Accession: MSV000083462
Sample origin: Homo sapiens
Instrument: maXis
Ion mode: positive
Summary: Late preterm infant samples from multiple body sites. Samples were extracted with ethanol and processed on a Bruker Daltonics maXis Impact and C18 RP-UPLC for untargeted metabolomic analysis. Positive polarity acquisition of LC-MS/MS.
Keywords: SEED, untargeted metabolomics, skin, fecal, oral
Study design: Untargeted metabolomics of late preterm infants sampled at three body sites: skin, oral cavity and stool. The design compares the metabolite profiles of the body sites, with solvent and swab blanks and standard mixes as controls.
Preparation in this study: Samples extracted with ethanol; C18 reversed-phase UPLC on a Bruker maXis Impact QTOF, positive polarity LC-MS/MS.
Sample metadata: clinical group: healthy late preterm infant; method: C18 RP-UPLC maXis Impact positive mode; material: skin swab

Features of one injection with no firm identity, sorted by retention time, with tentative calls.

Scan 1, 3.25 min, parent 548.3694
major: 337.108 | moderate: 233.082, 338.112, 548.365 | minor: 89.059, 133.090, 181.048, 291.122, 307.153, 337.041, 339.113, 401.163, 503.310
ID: Best ion formula, uncertain: C24H54NO12+. A better scan would help confirm this. Some main peaks are unassigned, so the spectrum may be mixed.

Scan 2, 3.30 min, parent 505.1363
major: 505.136 [C22H26NaO12+ precursor] | moderate: 162.029, 181.050 [C9H9O4+], 291.039 | minor: 109.028 [C6H5O2+], 163.039 [C9H7O3+], 182.054, 220.036, 261.112, 265.144, 267.153, 337.107, 341.053 [C14H13O10+], 365.089
ID: Likely formula C22H26O12 ([M+Na]+, ion C22H26NaO12+).
Chance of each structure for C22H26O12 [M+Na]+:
  11% 4-Hydroxy-2-methoxyphenol 1-O-(6-O-syringoyl)glucoside, COc1cc(O)ccc1OC1OC(COC(=O)c2cc(OC)c(O)c(OC)c2)C(O)C(O)C1O
  10% COc1cc(OC2OC(COC(=O)c3cc(OC)c(O)c(OC)c3)C(O)C(O)C2O)ccc1O
  79% other

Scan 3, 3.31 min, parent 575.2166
major: 337.107 [C18H18NaO5+], 575.216 [C27H36NaO12+ precursor] | moderate: 181.052 [C9H9O4+], 249.115 [C14H17O4+], 261.113, 338.110, 365.137 [C20H22NaO5+], 366.141, 572.328 | minor: 233.082 [C13H13O4+], 265.143, 307.160, 572.256, 573.337
ID: [M+Na]+ of C27H36O12; probably Lyoniside, COc1cc(C2c3c(cc(OC)c(O)c3OC)CC(CO)C2COC2OCC(O)C(O)C2O)cc(OC)c1O or a near isomer. A better scan would help confirm this.
Chance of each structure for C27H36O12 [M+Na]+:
  21% Lyoniside, COc1cc(C2c3c(cc(OC)c(O)c3OC)CC(CO)C2COC2OCC(O)C(O)C2O)cc(OC)c1O
  4% COc1cc(C2c3c(cc(OC)c(OC4OCC(O)C(O)C4O)c3OC)CC(CO)C2CO)cc(OC)c1O
  75% other

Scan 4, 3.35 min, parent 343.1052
major: 181.051 [C9H9O4+] | moderate: 105.034 [C7H5O+], 137.059 [C8H9O2+], 140.048, 153.055 [C8H9O3+], 155.071 [C8H11O3+], 163.077 [C10H11O2+], 182.053 | minor: 81.035, 95.051, 164.081, 171.063, 215.026, 341.196
ID: [M+H-H2O]+ of C15H20O10; a weak lead is COc1cc(C(=O)OCC2OC(O)C(O)C(O)C2O)cc(OC)c1O or something close to it.
Chance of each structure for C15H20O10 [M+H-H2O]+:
  30% COc1cc(C(=O)OCC2OC(O)C(O)C(O)C2O)cc(OC)c1O
  8% Benzoic acid + 1O, 2MeO, O-Hex, COc1cc(C(=O)OC2OC(CO)C(O)C(O)C2O)cc(OC)c1O
  5% COc1cc(C(=O)OC2C(O)OC(CO)C(O)C2O)cc(OC)c1O
  4% COc1cc(C(=O)OC2C(O)C(O)OC(CO)C2O)cc(OC)c1O (in silico)
  53% other

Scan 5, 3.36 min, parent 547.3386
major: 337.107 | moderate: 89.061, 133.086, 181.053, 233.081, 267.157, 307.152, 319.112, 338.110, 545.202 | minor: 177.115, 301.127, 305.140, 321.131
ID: Composition C24H51O13+; not identified further. Some main peaks are unassigned, so the spectrum may be mixed.

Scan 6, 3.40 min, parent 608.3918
major: 133.086 [C6H13O3+], 267.159 [C15H23O4+] | moderate: 89.061 [C4H9O2+], 134.088, 177.113 [C8H17O4+], 221.139 [C10H21O5+], 268.159, 337.105, 365.140, 367.172, 563.192, 591.367, 608.390 [C26H58NO14+ precursor] | minor: 309.192 [C14H29O7+]
ID: [M+NH4]+ of C26H54O14; best candidate, uncertain: HO-PEG13-OH, OCCOCCOCCOCCOCCOCCOCCOCCOCCOCCOCCOCCOCCO.
Chance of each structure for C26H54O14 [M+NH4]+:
  67% HO-PEG13-OH, OCCOCCOCCOCCOCCOCCOCCOCCOCCOCCOCCOCCOCCO
  33% other

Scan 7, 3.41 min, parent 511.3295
major: 181.051 [C9H9O4+], 267.158 | moderate: 268.161, 509.262 | minor: 182.056, 269.166
ID: Composition C26H48NaO8+; not identified further. A better scan would help confirm this.

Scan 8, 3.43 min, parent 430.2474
major: 216.124 [C10H18NO4+] | moderate: 102.093 [C5H12NO+], 115.039 [C5H7O3+ (*C(=O)CCC(=O)OC)], 123.118 [C9H15+], 159.066 [C7H11O4+ (*CCOC(=O)CCC(=O)OC)], 217.127, 242.140 [C12H20NO4+], 430.248 [C21H36NO8+ precursor] | minor: 81.071, 99.045 [C5H7O2+], 160.072, 176.093 [C7H14NO4+], 181.052, 319.108
ID: [M+H]+ of C21H35NO8, probably COC(=O)CCC(=O)OCCN1C(C)(C)CC(OC(=O)CCC(=O)OC)CC1(C)C. Class: Carboxylic acids and derivatives.
Chance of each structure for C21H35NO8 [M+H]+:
  78% COC(=O)CCC(=O)OCCN1C(C)(C)CC(OC(=O)CCC(=O)OC)CC1(C)C
  22% other

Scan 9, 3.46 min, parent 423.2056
major: 167.071 [C9H11O3+] | moderate: 161.061 [C10H9O2+], 163.077 [C10H11O2+], 168.074, 193.088 [C11H13O3+] | minor: 107.050, 131.050, 133.065, 175.076, 181.087, 187.076, 201.093, 219.104, 233.119
ID: [M+H]+ of C22H30O8; best candidate, uncertain: 5,5'-Dimethoxysecoisolariciresinol, COc1cc(CC(CO)C(CO)Cc2cc(OC)c(O)c(OC)c2)cc(OC)c1O. A better scan would help confirm this.
Chance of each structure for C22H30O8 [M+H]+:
  53% 5,5'-Dimethoxysecoisolariciresinol, COc1cc(CC(CO)C(CO)Cc2cc(OC)c(O)c(OC)c2)cc(OC)c1O
  3% COc1cc(CC(O)C(O)CC(O)CCc2cc(OC)c(O)c(OC)c2)ccc1O
  44% other

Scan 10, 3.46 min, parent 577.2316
major: 577.232 [C27H38NaO12+ precursor] | moderate: 267.159 | minor: 167.072 [C9H11O3+], 243.085, 261.109 [C13H18NaO4+], 265.149, 307.153, 337.108, 338.112, 365.140, 366.144, 442.178, 445.185 [C22H30NaO8+], 479.167
ID: Best ion formula, uncertain: C27H38NaO12+.
Chance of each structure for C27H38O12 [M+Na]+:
  44% Ssioriside, COc1cc(CC(CO)C(COC2OCC(O)C(O)C2O)Cc2cc(OC)c(O)c(OC)c2)cc(OC)c1O
  56% other

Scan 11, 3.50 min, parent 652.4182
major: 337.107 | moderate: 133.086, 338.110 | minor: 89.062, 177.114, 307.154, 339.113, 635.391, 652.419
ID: Best ion formula, uncertain: C28H62NO15+.

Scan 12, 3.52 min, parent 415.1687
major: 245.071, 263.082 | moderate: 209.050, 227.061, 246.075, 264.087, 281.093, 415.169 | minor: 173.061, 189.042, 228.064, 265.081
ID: Ranked ion formulas (unconfirmed): C22H27N2O4S+ 0.47.

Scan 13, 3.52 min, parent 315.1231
major: 149.061 [C9H9O2+ (*CCOC(=O)c1ccccc1)] | moderate: 105.035 [C7H5O+ benzoyl], 150.064, 245.071, 263.082 | minor: 151.040, 189.044, 227.060
ID: [M+H]+ of C18H18O5, probably Diethylene glycol dibenzoate, O=C(OCCOCCOC(=O)c1ccccc1)c1ccccc1. A better scan would help confirm this.
Chance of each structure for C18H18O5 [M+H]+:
  83% Diethylene glycol dibenzoate, O=C(OCCOCCOC(=O)c1ccccc1)c1ccccc1
  17% other

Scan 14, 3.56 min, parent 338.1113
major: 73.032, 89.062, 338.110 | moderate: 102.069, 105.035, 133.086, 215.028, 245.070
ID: Best ion formula, uncertain: C12H20NO10+. May be an in-source fragment.

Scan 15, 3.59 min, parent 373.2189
major: 89.061 [C4H9O2+], 109.103 [C8H13+], 123.082 [C8H11O+], 125.097 [C8H13O+], 133.087 [C6H13O3+], 135.119 [C10H15+], 137.097 [C9H13O+], 149.062, 151.150 [C11H19+], 175.148 [C13H19+], 189.113 [C9H17O4+], 193.158 [C13H21O+], 211.171 [C13H23O2+], 263.083
ID: [M+H]+ of C19H32O7; a weak lead is CC1=C(CCC(C)OC2OC(CO)C(O)C(O)C2O)C(C)(C)CC(=O)C1 or something close to it. Class: Fatty Acyls. A better scan would help confirm this.
Chance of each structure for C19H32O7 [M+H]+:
  45% CC1=C(CCC(C)OC2OC(CO)C(O)C(O)C2O)C(C)(C)CC(=O)C1
  55% other

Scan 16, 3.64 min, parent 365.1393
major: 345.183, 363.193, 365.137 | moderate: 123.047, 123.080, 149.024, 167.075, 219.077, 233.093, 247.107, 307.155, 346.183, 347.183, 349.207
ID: Best ion formula, uncertain: C20H22NaO5+. A better scan would help confirm this.

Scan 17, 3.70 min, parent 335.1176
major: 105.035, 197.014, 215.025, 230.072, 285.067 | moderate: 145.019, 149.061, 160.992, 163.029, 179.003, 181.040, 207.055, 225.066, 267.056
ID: Neutral losses: C5H8 to 267.056. Ranked ion formulas (unconfirmed): C15H19N4O3S+ 0.46.

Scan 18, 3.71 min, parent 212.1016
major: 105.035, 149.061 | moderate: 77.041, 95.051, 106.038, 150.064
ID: [M+H]+ of C11H14O4; best candidate, uncertain: 2-(2-Hydroxyethoxy)ethyl benzoate, O=C(OCCOCCO)c1ccccc1. Class: Benzene and substituted derivatives. What was isolated is the M+1 isotope of that ion.

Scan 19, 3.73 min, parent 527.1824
major: 181.051 [C9H9O4+] | moderate: 153.056 [C8H9O3+], 182.055, 185.082 [C9H13O4+], 325.095 [C15H17O8+] | minor: 140.048, 154.062, 155.071, 186.085, 199.062 [C9H11O5+], 343.106
ID: [M+H]+ of C24H30O13; a weak lead is COc1cc(C(=O)OCC2OC(Oc3cc(OC)c(OC)c(OC)c3)C(O)C(O)C2O)cc(OC)c1O or something close to it. Class: Tannins.
Chance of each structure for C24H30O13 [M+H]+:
  12% COc1cc(C(=O)OCC2OC(Oc3cc(OC)c(OC)c(OC)c3)C(O)C(O)C2O)cc(OC)c1O
  4% COc1cc(OC)c(OC2OC(COC(=O)c3cc(OC)c(O)c(OC)c3)C(O)C(O)C2O)c(OC)c1 (in silico)
  84% other

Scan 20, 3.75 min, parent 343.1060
major: 105.035 [C7H5O+], 163.076 [C10H11O2+], 181.051 [C9H9O4+] | moderate: 95.051 [C6H7O+], 140.047, 149.060 [C9H9O2+], 153.057 [C8H9O3+], 155.073, 182.054, 239.001, 265.018, 283.028 | minor: 150.983, 195.011
ID: Likely formula C15H20O10 ([M+H-H2O]+, ion C15H19O9+). A better scan would help confirm this.
Chance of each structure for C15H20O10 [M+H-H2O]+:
  44% COc1cc(C(=O)OCC2OC(O)C(O)C(O)C2O)cc(OC)c1O
  7% Benzoic acid + 1O, 2MeO, O-Hex, COc1cc(C(=O)OC2OC(CO)C(O)C(O)C2O)cc(OC)c1O
  49% other

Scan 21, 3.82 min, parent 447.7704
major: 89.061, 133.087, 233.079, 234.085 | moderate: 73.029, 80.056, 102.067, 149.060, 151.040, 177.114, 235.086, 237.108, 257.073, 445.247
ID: Low-mass fragments fit 89.061 C4H9O2+, 73.029 C3H5O2+. Commonly read as 89.061 (polyethylene glycol unit), though other structures fit.

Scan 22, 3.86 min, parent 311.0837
major: 108.045 [C6H6NO+], 156.013 [C6H6NO2S+], 156.078 [C6H10N3O2+] | moderate: 92.051 [C6H6N+], 149.060 [C9H9O2+], 154.062 [C6H8N3O2+], 155.070 [C8H11O3+], 157.081, 173.059, 218.024 [C6H8N3O4S+], 245.106 [C12H13N4O2+], 311.084 [C12H15N4O4S+ precursor] | minor: 141.054, 230.081
ID: [M+H]+ of C12H14N4O4S; a weak lead is Sulfadimethoxine, COc1cc(NS(=O)(=O)c2ccc(N)cc2)nc(OC)n1 or something close to it. A better scan would help confirm this.
Chance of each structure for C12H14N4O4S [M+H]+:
  24% Sulfadimethoxine, COc1cc(NS(=O)(=O)c2ccc(N)cc2)nc(OC)n1
  7% Sulfadoxine, COc1ncnc(NS(=O)(=O)c2ccc(N)cc2)c1OC
  3% sulphamoprine, COc1cc(OC)nc(NS(=O)(=O)c2ccc(N)cc2)n1
  66% other

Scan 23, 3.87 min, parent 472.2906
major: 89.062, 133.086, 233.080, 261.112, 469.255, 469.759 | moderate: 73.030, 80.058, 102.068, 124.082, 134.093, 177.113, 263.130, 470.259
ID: Best ion formula, uncertain: C24H42NO8+. A better scan would help confirm this.

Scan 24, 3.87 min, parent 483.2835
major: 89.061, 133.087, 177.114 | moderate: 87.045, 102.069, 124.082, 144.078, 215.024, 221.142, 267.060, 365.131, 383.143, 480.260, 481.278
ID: Low-mass fragments fit 89.061 C4H9O2+, 87.045 C4H7O2+. Commonly read as 89.061 (polyethylene glycol unit), though other structures fit.

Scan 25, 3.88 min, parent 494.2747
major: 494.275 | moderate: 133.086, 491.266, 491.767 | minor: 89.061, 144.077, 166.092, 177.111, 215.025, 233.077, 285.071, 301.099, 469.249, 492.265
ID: Best ion formula, uncertain: C24H41NNaO8+. Another ion of the same compound would help confirm this.

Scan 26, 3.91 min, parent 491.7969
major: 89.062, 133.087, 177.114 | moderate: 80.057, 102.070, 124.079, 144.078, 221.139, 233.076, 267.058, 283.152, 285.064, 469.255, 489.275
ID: Low-mass fragments fit 89.062 C4H9O2+. Commonly read as 89.062 (polyethylene glycol unit), though other structures fit.

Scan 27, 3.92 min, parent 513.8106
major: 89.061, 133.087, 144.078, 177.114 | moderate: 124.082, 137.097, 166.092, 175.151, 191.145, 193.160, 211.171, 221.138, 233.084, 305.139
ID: Low-mass fragments fit 89.061 C4H9O2+. Commonly read as 89.061 (polyethylene glycol unit), though other structures fit.

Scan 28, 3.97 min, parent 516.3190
major: 89.061 [C4H9O2+], 124.081, 133.087 [C6H13O3+], 177.114, 305.141 | moderate: 73.031, 80.056, 102.070, 109.102 [C8H13+], 146.096 [C10H12N+], 211.173, 233.080 [C13H13O4+], 307.152, 513.284
ID: Best ion formula, uncertain: C26H46NO9+. A better scan would help confirm this.

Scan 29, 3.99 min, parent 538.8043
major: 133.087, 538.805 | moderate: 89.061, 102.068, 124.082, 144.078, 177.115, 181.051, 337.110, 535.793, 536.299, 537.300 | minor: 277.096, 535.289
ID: Low-mass fragments fit 89.061 C4H9O2+. Commonly read as 89.061 (polyethylene glycol unit), though other structures fit.
